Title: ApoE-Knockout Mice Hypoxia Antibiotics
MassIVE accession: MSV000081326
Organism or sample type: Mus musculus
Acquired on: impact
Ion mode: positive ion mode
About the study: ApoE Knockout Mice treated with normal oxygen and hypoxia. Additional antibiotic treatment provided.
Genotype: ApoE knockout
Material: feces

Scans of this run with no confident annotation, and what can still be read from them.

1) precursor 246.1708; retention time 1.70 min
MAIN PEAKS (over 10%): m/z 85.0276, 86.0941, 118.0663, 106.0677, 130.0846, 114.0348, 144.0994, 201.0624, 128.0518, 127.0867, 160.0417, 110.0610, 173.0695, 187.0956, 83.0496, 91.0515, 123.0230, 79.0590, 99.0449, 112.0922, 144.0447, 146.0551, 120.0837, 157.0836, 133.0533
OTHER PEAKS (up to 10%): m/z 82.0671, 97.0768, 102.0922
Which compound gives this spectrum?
Ion formula C12H24NO4+; adduct and structure open. A better scan would help confirm this.

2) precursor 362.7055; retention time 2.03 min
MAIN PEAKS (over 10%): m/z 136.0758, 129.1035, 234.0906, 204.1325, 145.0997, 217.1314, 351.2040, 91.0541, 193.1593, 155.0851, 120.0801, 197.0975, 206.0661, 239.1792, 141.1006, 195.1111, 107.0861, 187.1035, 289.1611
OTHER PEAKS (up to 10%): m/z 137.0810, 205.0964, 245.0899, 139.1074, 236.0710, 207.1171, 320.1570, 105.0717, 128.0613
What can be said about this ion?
Small ions: 155.0851 C12H11+, 120.0801 C8H10N+, 107.0861 C8H11+, 91.0541 C7H7+. Possible markers: 91.0541 (benzyl or tropylium).

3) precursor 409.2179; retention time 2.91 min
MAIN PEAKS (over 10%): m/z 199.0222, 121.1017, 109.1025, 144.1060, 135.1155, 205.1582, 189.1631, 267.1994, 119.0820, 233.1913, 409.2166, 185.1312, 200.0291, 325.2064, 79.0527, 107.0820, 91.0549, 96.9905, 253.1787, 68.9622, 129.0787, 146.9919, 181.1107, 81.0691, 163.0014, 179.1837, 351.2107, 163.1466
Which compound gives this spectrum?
Tentative composition C20H34NaO7+. A better scan would help confirm this. (p = 0.76).
Peaks:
- 409.2166 C20H34NaO7+ precursor
- 233.1913 C16H25O+
- 205.1582 C14H21O+
- 199.0222 C6H8NaO6+
- 189.1631 C14H21+
- 146.9919 C4H3O6+
- 121.1017 C9H13+
- 96.9905 C2H2NaO3+
- 91.0549 C7H7+
- 81.0691 C6H9+
Candidates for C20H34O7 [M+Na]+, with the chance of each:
- CCCCCCCCCCCCCC(=O)OCC(O)C1OC(=O)C(O)=C1O: 11%
- CCCCCCCCCCCCC(=O)COC1=C(O)C(=O)OC1C(O)CO: 6%
- CCCCCCCCCCCCCC(=O)OC1=C(O)C(C(O)CO)OC1=O: 3%
- something else: 80%

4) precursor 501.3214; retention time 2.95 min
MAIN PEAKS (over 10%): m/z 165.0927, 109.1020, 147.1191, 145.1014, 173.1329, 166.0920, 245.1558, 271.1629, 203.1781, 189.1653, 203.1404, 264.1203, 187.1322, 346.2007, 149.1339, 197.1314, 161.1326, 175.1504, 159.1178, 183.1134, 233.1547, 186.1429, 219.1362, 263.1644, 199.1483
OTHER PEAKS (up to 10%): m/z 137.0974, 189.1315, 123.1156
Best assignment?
Tentative composition C30H45O6+.

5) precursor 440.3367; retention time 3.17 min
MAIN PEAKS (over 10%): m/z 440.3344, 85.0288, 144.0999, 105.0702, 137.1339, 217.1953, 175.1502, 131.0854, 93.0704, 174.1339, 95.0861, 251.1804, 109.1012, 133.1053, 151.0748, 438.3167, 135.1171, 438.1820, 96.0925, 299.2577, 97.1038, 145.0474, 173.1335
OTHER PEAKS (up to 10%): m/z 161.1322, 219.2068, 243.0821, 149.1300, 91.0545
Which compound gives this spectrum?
Tentative composition C25H46NO5+. Likely class: Fatty Acyls. (p = 0.80).
Peaks:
- 440.3344 C25H46NO5+ precursor
- 299.2577 C18H35O3+
- 217.1953 C16H25+
- 173.1335 C13H17+
- 161.1322 C12H17+
- 151.0748 C9H11O2+
- 135.1171 C10H15+
- 131.0854 C10H11+
- 109.1012 C8H13+
- 105.0702 C8H9+
- 95.0861 C7H11+
- 93.0704 C7H9+
- 91.0545 C7H7+
- 85.0288 C4H5O2+
